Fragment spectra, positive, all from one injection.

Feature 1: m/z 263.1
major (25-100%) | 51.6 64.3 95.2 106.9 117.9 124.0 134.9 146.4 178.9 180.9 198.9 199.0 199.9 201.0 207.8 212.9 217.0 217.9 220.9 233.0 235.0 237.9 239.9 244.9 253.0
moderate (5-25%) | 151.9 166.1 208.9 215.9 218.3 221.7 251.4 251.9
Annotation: Tentative composition C15H19O4+. The call may need more than this one scan. RT = 5.5 min

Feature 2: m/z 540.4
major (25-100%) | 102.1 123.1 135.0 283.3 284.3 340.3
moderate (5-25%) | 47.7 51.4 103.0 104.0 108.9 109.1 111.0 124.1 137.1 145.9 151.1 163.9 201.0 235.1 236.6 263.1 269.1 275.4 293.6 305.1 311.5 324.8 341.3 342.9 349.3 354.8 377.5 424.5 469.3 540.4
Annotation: Tentative composition C31H58NO6+. The call may need more than this one scan. RT = 6.9 min

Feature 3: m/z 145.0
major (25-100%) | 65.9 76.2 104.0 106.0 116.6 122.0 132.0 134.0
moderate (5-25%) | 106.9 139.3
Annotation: Tentative composition C2H7ClO3P+. The call may need more than this one scan. RT = 7.5 min

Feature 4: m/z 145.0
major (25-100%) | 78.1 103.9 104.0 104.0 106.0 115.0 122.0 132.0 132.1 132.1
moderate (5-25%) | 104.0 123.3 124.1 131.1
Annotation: Tentative composition C5H2N2NaS+. The call may need more than this one scan. RT = 8.7 min

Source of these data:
Organism listed for the study: Actinomyces
Instrument: maXis
Title: ICBG Stuffs Upload
Tags: proteomics
